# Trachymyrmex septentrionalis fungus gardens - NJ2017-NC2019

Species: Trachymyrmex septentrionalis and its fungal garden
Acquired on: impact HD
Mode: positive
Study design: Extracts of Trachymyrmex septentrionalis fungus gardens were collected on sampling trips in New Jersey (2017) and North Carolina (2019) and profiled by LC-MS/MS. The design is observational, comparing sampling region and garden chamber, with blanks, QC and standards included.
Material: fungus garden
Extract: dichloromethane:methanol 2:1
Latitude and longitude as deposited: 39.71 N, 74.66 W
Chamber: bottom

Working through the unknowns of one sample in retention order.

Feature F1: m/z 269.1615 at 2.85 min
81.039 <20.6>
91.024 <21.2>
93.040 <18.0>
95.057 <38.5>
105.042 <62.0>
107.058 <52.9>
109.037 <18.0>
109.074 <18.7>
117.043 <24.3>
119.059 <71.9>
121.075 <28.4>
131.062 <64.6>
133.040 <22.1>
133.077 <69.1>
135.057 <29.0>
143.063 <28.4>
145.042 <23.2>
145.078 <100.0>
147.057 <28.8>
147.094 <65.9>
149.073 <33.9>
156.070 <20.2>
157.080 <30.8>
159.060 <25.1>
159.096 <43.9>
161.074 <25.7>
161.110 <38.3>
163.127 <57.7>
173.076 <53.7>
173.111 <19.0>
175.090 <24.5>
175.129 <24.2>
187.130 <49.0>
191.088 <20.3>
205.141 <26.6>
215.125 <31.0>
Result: Unknown.

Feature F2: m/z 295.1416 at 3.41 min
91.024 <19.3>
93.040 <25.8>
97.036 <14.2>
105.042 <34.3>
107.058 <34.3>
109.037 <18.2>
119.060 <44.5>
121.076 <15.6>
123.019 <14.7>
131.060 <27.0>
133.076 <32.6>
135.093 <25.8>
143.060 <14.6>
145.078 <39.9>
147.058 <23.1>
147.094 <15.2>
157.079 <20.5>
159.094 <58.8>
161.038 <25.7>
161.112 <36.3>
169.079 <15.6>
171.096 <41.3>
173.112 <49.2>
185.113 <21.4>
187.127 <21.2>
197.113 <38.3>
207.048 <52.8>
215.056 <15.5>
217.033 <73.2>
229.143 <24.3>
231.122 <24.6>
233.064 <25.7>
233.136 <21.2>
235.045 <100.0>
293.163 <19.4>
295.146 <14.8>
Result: Low-mass fragments fit 143.060 C9H7N2+, 131.060 C8H7N2+, 123.019 C5H3N2O2+, 121.076 C7H9N2+.

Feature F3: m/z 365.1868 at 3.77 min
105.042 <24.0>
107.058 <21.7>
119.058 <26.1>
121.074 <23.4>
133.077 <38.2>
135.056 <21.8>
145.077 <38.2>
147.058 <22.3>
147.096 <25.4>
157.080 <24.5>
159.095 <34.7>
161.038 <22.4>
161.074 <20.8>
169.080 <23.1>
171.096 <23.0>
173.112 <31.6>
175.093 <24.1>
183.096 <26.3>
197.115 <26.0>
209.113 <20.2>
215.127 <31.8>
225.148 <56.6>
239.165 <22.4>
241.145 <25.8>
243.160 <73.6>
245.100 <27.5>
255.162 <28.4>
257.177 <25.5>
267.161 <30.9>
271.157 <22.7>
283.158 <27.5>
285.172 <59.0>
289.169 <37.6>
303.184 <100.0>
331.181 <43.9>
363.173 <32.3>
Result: Best ion formula, uncertain: C22H25N2O3+.

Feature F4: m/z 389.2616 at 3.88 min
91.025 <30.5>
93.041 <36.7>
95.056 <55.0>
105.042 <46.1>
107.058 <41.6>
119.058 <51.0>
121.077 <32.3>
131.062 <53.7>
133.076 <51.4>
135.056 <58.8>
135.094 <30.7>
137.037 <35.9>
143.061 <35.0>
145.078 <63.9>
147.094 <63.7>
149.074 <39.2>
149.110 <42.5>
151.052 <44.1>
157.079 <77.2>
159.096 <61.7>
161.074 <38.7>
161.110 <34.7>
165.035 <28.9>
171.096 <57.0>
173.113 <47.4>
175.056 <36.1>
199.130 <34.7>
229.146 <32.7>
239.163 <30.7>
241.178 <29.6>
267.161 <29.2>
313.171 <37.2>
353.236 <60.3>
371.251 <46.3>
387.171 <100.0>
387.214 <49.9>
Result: Neutral losses: H2O to 371.251.

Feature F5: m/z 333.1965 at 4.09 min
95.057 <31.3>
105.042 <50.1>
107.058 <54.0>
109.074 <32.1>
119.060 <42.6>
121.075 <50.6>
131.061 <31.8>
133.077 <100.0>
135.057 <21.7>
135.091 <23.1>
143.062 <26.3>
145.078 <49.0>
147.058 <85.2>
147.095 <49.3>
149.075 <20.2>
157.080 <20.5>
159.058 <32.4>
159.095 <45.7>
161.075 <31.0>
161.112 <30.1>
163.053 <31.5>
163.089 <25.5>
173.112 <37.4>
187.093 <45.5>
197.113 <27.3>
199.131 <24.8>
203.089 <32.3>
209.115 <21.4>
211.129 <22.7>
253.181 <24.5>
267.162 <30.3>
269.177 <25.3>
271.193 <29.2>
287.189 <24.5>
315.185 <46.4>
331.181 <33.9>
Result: Best ion formula, uncertain: C22H25N2O+. Another ion of the same compound would help confirm this. Much of the strong signal is not assigned to this ion.

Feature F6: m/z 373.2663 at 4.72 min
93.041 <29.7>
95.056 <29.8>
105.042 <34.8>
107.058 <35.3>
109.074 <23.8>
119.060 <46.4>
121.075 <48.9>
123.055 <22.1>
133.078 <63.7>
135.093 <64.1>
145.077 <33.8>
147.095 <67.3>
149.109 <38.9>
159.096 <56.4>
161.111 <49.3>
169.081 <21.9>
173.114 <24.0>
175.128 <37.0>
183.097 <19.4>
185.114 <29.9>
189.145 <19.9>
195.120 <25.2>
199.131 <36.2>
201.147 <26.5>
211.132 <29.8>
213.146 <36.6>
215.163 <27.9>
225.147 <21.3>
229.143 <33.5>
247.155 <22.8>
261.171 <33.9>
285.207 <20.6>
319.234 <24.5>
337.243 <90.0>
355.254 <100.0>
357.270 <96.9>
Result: Neutral losses: 3 H2O to 319.234. Low-mass fragments fit 123.055 C6H7N2O+, 119.060 C7H7N2+.

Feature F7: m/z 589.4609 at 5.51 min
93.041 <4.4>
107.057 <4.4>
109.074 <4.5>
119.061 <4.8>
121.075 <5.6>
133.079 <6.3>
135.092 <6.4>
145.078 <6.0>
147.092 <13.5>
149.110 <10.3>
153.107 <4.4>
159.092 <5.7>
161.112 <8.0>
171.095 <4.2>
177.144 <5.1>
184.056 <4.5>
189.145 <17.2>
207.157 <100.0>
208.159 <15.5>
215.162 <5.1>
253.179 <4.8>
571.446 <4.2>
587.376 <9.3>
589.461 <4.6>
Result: Low-mass fragments fit 159.092 C10H11N2+, 135.092 C8H11N2+.

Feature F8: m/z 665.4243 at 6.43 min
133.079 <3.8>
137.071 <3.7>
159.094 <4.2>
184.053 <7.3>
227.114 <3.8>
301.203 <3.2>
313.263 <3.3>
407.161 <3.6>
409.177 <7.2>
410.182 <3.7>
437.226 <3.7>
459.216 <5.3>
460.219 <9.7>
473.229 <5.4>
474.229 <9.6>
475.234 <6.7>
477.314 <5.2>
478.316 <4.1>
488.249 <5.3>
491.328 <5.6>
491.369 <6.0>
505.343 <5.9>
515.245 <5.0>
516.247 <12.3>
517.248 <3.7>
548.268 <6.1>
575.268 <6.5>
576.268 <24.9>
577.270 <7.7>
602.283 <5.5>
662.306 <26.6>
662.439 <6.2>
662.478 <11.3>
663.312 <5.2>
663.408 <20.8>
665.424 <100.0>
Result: Low-mass fragments fit 137.071 C7H9N2O+.

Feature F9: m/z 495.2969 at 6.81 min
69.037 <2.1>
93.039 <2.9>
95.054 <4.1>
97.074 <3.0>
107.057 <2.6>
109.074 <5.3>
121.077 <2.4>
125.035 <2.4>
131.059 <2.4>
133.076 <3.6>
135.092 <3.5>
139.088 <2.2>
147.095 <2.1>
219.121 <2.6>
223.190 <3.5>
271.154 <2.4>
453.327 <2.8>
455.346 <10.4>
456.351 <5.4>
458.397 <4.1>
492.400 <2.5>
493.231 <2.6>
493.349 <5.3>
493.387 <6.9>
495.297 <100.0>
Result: Low-mass fragments fit 125.035 C5H5N2O2+.

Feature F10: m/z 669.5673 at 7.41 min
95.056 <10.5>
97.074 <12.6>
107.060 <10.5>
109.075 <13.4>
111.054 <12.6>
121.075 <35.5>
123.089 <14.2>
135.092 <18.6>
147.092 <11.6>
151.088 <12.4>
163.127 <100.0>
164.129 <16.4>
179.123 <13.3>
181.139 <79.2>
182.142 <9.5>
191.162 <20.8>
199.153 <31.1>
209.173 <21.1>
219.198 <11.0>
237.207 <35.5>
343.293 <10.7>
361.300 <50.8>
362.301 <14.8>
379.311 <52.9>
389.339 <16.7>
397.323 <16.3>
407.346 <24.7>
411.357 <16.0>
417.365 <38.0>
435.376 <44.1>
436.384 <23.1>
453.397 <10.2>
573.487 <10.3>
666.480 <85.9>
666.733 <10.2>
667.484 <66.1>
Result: Low-mass fragments fit 135.092 C8H11N2+, 107.060 C6H7N2+.

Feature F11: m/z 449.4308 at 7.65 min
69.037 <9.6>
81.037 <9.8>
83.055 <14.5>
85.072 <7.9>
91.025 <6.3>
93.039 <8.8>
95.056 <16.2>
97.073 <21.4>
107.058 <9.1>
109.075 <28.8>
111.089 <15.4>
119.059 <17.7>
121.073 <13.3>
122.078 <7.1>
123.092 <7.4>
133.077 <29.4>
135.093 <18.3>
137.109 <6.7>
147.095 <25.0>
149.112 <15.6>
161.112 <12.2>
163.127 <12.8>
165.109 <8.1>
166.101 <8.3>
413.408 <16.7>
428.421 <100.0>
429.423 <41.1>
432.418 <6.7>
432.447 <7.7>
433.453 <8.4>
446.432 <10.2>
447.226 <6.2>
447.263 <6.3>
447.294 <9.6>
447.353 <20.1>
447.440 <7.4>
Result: Neutral losses: 2 H2O to 413.408. Low-mass fragments fit 123.092 C7H11N2+.

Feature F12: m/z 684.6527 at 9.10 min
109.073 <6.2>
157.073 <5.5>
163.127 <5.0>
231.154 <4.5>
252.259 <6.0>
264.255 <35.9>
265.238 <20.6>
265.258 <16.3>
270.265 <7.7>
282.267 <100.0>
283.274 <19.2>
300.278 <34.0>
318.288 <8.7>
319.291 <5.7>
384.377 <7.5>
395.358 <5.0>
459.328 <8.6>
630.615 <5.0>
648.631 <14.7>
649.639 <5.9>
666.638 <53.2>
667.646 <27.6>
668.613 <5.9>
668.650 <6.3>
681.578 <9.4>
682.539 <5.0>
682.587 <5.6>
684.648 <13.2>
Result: Best ion formula, uncertain: C42H86NO5+. Much of the strong signal is not assigned to this ion.
